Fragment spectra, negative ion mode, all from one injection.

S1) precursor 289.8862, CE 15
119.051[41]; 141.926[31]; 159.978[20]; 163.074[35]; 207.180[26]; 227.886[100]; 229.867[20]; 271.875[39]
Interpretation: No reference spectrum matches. No formula scored well. Neutral losses: H2O to 271.875, C2H4O2 to 229.867. RT = 0.6 min

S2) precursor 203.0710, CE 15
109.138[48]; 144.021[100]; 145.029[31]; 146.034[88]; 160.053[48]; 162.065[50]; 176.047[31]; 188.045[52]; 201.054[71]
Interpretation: Ion formula probably C12H11O3-. RT = 4.5 min

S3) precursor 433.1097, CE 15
189.092[75] "C12H13O2-"; 190.094[7]; 211.074[22] "C12H12NaO2-"; 213.089[100] "C12H14NaO2-"; 214.092[16]; 231.100[17] "C12H16NaO3-"; 257.079[95] "C13H14NaO4-"; 258.083[17]; 271.094[9] "C14H16NaO4-"; 433.109[7] "precursor"
Interpretation: Ion C19H22NaO10-, likely [M+Na-2H]- of C19H24O10; structure open. This ion alone may not settle the call. RT = 4.7 min

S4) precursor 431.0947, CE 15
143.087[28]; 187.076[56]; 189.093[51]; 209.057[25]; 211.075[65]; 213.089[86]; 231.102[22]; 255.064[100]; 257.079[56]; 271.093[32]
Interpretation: Ion formula probably C21H19O10-. This ion alone may not settle the call. RT = 5.0 min

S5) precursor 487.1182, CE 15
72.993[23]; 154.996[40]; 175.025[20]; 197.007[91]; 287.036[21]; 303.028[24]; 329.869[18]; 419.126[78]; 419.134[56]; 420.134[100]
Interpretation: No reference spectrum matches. Formula candidates: C21H28O9PS- 0.36. RT = 5.3 min

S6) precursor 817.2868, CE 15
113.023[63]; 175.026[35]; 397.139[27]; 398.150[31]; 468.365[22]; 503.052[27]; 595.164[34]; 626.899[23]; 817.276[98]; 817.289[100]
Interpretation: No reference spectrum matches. No formula scored well. RT = 5.7 min

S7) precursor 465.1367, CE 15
71.015[15] "C3H3O2-"; 85.030[77] "C4H5O2-"; 113.024[100] "C5H5O3-"; 159.118[73] "C12H15-"; 160.122[9]; 175.022[19] "C4H8NaO6-"; 175.028[12]; 397.150[58]; 398.152[34]; 465.135[18] "precursor"
Interpretation: Ion C20H26NaO11-, likely [M-H+HCOONa]- of C19H26O9; structure open. This ion alone may not settle the call. RT = 5.7 min

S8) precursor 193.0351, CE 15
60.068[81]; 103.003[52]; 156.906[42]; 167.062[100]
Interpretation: Ion formula probably C6H9O7-. Some main peaks are unassigned, so the spectrum may be mixed. RT = 5.9 min

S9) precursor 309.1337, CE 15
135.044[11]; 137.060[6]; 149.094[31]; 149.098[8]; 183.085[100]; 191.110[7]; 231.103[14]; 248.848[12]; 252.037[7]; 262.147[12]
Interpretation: Ion formula probably C16H21O6-. Some main peaks are unassigned, so the spectrum may be mixed. RT = 6.1 min

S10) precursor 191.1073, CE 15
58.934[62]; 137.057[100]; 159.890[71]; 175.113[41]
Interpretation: Ion formula probably C12H15O2-. Some main peaks are unassigned, so the spectrum may be mixed. RT = 6.4 min

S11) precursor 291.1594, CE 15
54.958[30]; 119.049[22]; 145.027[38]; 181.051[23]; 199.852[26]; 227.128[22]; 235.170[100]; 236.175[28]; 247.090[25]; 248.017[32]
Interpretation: Ion formula probably C17H23O4-. Some main peaks are unassigned, so the spectrum may be mixed. RT = 7.5 min

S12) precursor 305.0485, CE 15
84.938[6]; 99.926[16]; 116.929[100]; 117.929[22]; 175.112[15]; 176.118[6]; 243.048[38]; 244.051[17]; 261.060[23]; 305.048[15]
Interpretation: Reads as inorganic or metal-containing ion. RT = 8.1 min

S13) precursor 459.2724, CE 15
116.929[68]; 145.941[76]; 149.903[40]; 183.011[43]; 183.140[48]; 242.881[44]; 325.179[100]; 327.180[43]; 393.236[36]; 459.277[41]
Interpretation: Ion formula probably C25H40NaO6-. This ion alone may not settle the call. Some main peaks are unassigned, so the spectrum may be mixed. RT = 8.3 min

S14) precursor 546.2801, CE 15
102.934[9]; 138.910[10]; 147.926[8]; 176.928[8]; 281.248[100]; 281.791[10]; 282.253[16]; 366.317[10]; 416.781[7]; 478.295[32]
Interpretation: Likely the lipid LPE 18:1 (C23H46NO7P, [M-H+HCOONa]-). This ion alone may not settle the call. RT = 8.9 min

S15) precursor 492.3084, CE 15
73.030[6] "C3H5O2-"; 96.957[5]; 181.007[6] "C8H6O3P-"; 229.776[6]; 295.264[100] "C19H35O2-"; 296.270[23]; 309.997[8]; 330.290[7]; 357.279[5]; 492.306[11] "precursor"
Interpretation: A weak lead: LPE 19:1, C24H48NO7P, [M-H]-. RT = 9.2 min

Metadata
MS platform: Waters SYNAPT G2-S
